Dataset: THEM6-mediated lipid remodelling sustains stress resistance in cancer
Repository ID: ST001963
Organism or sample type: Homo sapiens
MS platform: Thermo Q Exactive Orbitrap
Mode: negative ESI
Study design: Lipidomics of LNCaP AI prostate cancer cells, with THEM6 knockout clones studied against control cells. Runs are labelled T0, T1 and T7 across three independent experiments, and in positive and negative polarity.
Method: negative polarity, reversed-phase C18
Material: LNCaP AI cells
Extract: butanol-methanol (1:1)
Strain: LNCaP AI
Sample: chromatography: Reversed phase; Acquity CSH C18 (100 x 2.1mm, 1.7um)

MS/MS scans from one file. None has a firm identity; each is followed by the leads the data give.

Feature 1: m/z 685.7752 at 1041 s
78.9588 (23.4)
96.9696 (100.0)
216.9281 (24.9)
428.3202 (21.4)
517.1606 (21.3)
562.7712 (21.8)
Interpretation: Reads as inorganic or metal-containing ion.

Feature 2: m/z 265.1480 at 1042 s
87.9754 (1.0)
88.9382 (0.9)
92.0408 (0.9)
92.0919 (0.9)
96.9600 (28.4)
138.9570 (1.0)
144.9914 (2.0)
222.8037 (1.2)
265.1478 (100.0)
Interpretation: Likely formula C12H26O4S ([M-H]-, ion C12H25O4S-). Likely class: Organic sulfuric acids and derivatives.
Fragment ions: 96.9600 = HO4S- (loss of C12H24); 265.1478 = C12H25O4S- (precursor)
Possible structures for C12H26O4S [M-H]- (probability): Dodecyl sulfate, CCCCCCCCCCCCOS(=O)(=O)O (0.46); none of these (0.54)

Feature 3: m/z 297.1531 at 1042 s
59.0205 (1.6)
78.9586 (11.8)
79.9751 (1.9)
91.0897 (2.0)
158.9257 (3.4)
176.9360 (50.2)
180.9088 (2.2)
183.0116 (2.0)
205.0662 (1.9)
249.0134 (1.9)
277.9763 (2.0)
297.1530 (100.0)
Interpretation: Reads as inorganic or metal-containing ion.

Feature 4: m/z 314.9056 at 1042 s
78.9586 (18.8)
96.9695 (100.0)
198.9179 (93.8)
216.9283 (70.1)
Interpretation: Reads as inorganic or metal-containing ion.

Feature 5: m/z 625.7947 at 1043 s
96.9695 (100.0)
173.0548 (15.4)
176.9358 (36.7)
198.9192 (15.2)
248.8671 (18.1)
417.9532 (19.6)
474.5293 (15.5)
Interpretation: Reads as inorganic or metal-containing ion.

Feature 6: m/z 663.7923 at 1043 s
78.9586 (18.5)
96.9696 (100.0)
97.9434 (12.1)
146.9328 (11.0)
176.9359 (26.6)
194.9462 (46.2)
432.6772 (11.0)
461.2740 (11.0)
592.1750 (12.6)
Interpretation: Reads as inorganic or metal-containing ion.

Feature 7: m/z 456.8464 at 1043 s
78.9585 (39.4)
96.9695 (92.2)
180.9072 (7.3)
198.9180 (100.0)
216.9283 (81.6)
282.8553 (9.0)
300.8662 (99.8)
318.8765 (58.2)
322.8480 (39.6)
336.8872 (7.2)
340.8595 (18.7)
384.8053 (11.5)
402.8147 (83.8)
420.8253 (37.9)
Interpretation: Reads as inorganic or metal-containing ion.

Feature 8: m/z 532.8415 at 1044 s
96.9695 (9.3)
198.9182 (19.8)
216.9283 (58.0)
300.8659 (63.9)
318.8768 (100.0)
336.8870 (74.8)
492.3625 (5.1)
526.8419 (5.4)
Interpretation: Reads as inorganic or metal-containing ion.

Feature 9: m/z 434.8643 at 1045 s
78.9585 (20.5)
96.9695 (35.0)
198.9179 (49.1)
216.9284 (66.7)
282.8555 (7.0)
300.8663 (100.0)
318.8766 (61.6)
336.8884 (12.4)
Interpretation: Reads as inorganic or metal-containing ion.

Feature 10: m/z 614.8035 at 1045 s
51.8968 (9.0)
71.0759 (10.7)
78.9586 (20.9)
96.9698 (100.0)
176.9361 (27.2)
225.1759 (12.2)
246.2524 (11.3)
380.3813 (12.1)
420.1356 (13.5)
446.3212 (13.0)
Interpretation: Reads as inorganic or metal-containing ion. This scan alone may not settle the call.

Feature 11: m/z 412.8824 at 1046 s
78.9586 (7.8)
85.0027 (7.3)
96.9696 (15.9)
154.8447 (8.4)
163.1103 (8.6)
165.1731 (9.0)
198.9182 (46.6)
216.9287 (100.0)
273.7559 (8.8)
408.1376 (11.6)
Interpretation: Reads as inorganic or metal-containing ion.

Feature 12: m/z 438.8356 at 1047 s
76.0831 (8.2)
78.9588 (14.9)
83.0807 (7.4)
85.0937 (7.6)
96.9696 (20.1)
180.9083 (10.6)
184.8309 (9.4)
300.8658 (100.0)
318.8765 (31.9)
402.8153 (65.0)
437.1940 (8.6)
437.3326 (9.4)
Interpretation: Reads as inorganic or metal-containing ion.

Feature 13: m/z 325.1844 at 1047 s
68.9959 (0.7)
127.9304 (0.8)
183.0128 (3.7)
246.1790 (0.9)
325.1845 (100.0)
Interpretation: Best ion formula, uncertain: C18H29O3S-.
Fragment ions: 183.0128 = C8H7O3S- (loss of C10H22); 325.1845 = C18H29O3S- (precursor)
Possible structures for C18H30O3S [M-H]- (probability): Dodecylbenzenesulfonic acid, CCCCCCCCCCCCc1ccc(S(=O)(=O)O)cc1 (0.32); none of these (0.68)

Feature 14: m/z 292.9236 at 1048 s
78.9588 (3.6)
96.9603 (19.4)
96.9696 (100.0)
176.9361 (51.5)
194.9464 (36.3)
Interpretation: Reads as inorganic or metal-containing ion.

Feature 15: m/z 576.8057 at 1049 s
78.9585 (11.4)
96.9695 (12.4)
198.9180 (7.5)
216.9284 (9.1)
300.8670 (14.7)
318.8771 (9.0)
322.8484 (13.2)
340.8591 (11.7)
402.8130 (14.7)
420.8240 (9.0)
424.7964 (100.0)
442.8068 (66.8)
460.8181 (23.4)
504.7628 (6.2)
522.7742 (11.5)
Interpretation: Reads as inorganic or metal-containing ion.
